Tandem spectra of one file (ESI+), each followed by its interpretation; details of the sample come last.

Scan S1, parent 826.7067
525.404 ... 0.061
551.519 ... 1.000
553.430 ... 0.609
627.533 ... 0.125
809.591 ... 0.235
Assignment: Ion formula C49H96NO8+; adduct and structure open. This scan alone may not settle the call. Much of the strong signal is not assigned to this ion. Eluted at 3719 s.

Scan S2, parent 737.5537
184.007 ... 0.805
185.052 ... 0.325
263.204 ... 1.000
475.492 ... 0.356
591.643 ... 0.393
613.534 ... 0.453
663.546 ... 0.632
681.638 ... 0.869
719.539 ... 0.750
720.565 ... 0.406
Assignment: Best ion formula, uncertain: C42H78N2O6P+. This scan alone may not settle the call. Eluted at 3736 s.

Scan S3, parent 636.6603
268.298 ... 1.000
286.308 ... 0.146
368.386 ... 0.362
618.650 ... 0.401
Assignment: Tentatively N-[(2S,3R)-3-hydroxyoctadecan-2-yl]tetracosanamide, CCCCCCCCCCCCCCCCCCCCCCCC(=O)NC(C)C(O)CCCCCCCCCCCCCCC or a related isomer (C42H85NO2, [M+H]+). Estimated probability 0.53. Eluted at 3761 s.
Assigned peaks: 268.298: C18H38N+; 286.308: C18H40NO+; 368.386: C24H50NO+; 618.650: C42H84NO+ (loss of H2O)
Structure candidates for C42H85NO2 [M+H]+, most likely first: N-[(2S,3R)-3-hydroxyoctadecan-2-yl]tetracosanamide, CCCCCCCCCCCCCCCCCCCCCCCC(=O)NC(C)C(O)CCCCCCCCCCCCCCC (0.53); N-(1-hydroxyoctadecan-2-yl)tetracosanamide, CCCCCCCCCCCCCCCCCCCCCCCC(=O)NC(CO)CCCCCCCCCCCCCCCC (0.05); none of these (0.42)

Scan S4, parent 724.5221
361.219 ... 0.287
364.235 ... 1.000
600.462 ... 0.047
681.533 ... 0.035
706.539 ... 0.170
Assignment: Ion formula C41H75NO7P+; adduct and structure open. This scan alone may not settle the call. Estimated probability 0.97. Eluted at 3765 s.

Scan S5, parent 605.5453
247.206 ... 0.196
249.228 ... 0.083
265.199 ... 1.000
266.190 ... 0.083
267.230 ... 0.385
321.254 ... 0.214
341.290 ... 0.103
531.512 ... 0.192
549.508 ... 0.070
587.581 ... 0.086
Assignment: Ion formula C39H73O4+; adduct and structure open. This scan alone may not settle the call. Eluted at 3727 s.

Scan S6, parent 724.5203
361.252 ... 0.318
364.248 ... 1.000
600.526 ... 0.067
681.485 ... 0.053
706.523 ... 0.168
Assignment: Best ion formula, uncertain: C41H75NO7P+. This scan alone may not settle the call. Estimated probability 0.88. Eluted at 3696 s.

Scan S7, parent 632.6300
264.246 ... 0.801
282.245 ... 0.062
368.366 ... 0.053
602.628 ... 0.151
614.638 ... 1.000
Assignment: Ion formula C42H82NO2+; adduct and structure open. This scan alone may not settle the call. Much of the strong signal is not assigned to this ion. Eluted at 3642 s.

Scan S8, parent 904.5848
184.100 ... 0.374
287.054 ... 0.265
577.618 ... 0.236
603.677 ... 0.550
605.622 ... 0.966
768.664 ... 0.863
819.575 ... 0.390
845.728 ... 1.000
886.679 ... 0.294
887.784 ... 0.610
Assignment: Best ion formula, uncertain: C47H87NO13P+. This scan alone may not settle the call. Eluted at 3790 s.

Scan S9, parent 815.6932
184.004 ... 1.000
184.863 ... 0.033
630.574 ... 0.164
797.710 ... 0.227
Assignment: Best ion formula, uncertain: C47H96N2O6P+. This scan alone may not settle the call. Eluted at 3707 s.

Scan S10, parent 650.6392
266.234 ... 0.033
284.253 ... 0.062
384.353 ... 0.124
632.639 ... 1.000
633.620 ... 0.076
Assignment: Best ion formula, uncertain: C42H84NO3+. Eluted at 3643 s.

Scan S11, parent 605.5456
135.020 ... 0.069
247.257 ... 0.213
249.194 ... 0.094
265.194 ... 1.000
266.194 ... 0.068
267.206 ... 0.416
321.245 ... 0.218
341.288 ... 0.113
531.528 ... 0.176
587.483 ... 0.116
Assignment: Ion formula C39H73O4+; adduct and structure open. This scan alone may not settle the call. Eluted at 3663 s.

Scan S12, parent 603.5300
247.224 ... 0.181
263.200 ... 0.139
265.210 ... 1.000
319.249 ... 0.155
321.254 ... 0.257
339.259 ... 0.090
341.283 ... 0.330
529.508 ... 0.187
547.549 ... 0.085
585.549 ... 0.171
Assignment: Best ion formula, uncertain: C39H71O4+. Eluted at 3697 s.

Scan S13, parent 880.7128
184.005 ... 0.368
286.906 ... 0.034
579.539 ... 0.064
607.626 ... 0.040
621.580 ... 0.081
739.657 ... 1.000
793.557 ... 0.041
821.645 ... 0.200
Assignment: Best ion formula, uncertain: C52H99NO7P+. This scan alone may not settle the call. Estimated probability 0.77. Eluted at 3675 s.
Assigned peaks: 739.657: C49H87O4+

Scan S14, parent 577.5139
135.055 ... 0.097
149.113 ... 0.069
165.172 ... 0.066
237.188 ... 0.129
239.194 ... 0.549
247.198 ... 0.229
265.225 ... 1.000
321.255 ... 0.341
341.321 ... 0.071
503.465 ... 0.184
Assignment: Ion formula C37H69O4+; adduct and structure open. This scan alone may not settle the call. Eluted at 3687 s.

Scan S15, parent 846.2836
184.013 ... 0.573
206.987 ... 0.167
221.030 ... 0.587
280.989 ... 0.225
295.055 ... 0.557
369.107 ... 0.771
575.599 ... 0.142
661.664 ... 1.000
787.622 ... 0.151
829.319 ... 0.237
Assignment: Likely siloxane background ion. This scan alone may not settle the call. Estimated probability 0.89. Eluted at 3635 s.

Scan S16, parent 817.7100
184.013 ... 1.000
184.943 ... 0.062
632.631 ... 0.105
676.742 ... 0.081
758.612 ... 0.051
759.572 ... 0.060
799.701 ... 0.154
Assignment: Ion formula C47H98N2O6P+; adduct and structure open. This scan alone may not settle the call. Eluted at 3744 s.

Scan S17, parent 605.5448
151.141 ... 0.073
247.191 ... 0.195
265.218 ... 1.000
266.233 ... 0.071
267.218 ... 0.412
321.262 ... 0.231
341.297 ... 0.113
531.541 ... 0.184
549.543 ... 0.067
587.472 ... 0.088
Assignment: Ion formula C39H73O4+; adduct and structure open. This scan alone may not settle the call. Eluted at 3795 s.

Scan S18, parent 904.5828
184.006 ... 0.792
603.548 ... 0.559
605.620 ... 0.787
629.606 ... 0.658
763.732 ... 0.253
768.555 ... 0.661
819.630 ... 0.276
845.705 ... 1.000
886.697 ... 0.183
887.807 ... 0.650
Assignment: Best ion formula, uncertain: C47H87NO13P+. Estimated probability 0.53. Eluted at 3723 s.
Assigned peaks: 605.620: C41H81O2+; 768.555: C43H78NO10+

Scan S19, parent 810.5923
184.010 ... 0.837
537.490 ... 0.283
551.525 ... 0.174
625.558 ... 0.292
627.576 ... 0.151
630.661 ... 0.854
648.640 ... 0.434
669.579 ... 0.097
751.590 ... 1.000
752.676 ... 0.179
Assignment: Best ion formula, uncertain: C46H85NO8P+. Eluted at 3699 s.

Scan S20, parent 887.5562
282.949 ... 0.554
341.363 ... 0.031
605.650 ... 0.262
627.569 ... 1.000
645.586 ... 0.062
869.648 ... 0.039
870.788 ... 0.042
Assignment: Ion C45H85NaO13P+, likely [M+Na]+ of C45H85O13P; structure open. This scan alone may not settle the call. Estimated probability 0.93. Eluted at 3670 s.
Assigned peaks: 627.569: C42H75O3+

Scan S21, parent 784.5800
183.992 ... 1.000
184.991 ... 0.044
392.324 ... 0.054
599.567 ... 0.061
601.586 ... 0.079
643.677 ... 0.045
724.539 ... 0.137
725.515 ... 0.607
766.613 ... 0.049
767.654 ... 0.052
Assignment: Best ion formula, uncertain: C44H83NO8P+. This scan alone may not settle the call. Eluted at 3748 s.

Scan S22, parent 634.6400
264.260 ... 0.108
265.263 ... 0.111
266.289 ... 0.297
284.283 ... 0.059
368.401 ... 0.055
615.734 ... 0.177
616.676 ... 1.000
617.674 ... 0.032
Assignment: Likely inorganic or metal-containing ion. Estimated probability 0.80. Eluted at 3656 s.

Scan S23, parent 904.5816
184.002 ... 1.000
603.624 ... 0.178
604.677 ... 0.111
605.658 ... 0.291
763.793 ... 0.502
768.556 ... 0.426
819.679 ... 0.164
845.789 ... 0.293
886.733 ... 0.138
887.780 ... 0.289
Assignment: Best ion formula, uncertain: C45H88NNaO13P+. This ion alone may not settle the call. Estimated probability 0.70. Eluted at 3661 s.
Assigned peaks: 605.658: C42H85O+

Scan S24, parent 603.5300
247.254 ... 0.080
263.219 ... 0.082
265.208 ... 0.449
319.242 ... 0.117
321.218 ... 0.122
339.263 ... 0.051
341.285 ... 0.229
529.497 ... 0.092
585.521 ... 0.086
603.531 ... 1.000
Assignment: Best ion formula, uncertain: C39H71O4+. Eluted at 3764 s.

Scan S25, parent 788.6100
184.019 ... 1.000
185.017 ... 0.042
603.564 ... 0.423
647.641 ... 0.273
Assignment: Best ion formula, uncertain: C44H87NO8P+. This scan alone may not settle the call. Much of the strong signal is not assigned to this ion. Eluted at 3660 s.

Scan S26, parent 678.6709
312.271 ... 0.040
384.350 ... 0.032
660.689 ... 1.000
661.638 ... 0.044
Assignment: Ion formula C44H88NO3+; adduct and structure open. This scan alone may not settle the call. Much of the strong signal is not assigned to this ion. Eluted at 3674 s.

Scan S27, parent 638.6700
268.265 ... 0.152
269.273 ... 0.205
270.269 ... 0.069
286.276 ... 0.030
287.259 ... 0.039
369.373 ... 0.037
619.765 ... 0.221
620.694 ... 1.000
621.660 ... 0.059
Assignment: Likely inorganic or metal-containing ion. This scan alone may not settle the call. Estimated probability 0.78. Eluted at 3780 s.

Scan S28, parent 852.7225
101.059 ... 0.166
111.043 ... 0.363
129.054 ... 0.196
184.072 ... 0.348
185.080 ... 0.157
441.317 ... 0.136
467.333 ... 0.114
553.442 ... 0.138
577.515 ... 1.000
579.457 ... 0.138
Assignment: Low-mass fragments fit 129.054 C6H9O3+, 111.043 C6H7O2+, 101.059 C5H9O2+. Formula: undetermined. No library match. Eluted at 3704 s.

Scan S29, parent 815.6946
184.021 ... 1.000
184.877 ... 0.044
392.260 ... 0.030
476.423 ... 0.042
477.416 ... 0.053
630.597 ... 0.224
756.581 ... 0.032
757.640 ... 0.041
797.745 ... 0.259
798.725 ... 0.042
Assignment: Best ion formula, uncertain: C47H96N2O6P+. Much of the strong signal is not assigned to this ion. Eluted at 3792 s.

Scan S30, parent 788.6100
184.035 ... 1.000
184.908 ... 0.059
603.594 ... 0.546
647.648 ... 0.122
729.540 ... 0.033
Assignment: Ion C44H87NO8P+, likely [M+H]+ of C44H86NO8P; structure open. This scan alone may not settle the call. Estimated probability 0.88. Eluted at 3721 s.
Assigned peaks: 184.035: C4H11NO5P+

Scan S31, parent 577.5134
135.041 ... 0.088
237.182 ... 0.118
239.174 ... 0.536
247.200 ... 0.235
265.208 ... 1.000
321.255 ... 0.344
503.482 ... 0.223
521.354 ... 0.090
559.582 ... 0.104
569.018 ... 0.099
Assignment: Ion formula C37H69O4+; adduct and structure open. This scan alone may not settle the call. Eluted at 3753 s.

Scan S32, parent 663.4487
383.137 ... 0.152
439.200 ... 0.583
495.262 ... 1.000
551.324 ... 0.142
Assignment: [M+H]+ of C42H63O4P; probably Tris(2,4-di-tert-butylphenyl)phosphate, CC(C)(C)c1ccc(OP(=O)(Oc2ccc(C(C)(C)C)cc2C(C)(C)C)Oc2ccc(C(C)(C)C)cc2C(C)(C)C)c(C(C)(C)C)c1 or a near isomer. Estimated probability 0.83. Eluted at 3705 s.
Assigned peaks: 383.137: C22H24O4P+; 439.200: C26H32O4P+; 495.262: C30H40O4P+; 551.324: C34H48O4P+
Structure candidates for C42H63O4P [M+H]+, most likely first: Tris(2,4-di-tert-butylphenyl)phosphate, CC(C)(C)c1ccc(OP(=O)(Oc2ccc(C(C)(C)C)cc2C(C)(C)C)Oc2ccc(C(C)(C)C)cc2C(C)(C)C)c(C(C)(C)C)c1 (0.43); tris(3,5-ditert-butylphenyl) phosphate, CC(C)(C)c1cc(OP(=O)(Oc2cc(C(C)(C)C)cc(C(C)(C)C)c2)Oc2cc(C(C)(C)C)cc(C(C)(C)C)c2)cc(C(C)(C)C)c1 (0.03); none of these (0.54)

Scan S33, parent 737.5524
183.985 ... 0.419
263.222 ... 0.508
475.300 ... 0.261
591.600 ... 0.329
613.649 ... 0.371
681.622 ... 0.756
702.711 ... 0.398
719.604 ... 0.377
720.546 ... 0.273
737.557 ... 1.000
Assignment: Best ion formula, uncertain: C42H78N2O6P+. This scan alone may not settle the call. Much of the strong signal is not assigned to this ion. Eluted at 3650 s.

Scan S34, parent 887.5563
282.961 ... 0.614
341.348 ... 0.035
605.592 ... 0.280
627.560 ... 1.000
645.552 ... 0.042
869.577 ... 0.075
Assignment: Ion C45H85NaO13P+, likely [M+Na]+ of C45H85O13P; structure open. This scan alone may not settle the call. Estimated probability 0.82. Eluted at 3735 s.

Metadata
Sample origin: Homo sapiens
Instrument: LTQ Orbitrap Velos
Preparation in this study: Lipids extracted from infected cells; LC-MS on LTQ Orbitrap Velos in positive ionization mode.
Strain: 2B4
Time: 12 h post-infection
Material: cells
Treatment: mock infection
Dose: MOI 5
Method: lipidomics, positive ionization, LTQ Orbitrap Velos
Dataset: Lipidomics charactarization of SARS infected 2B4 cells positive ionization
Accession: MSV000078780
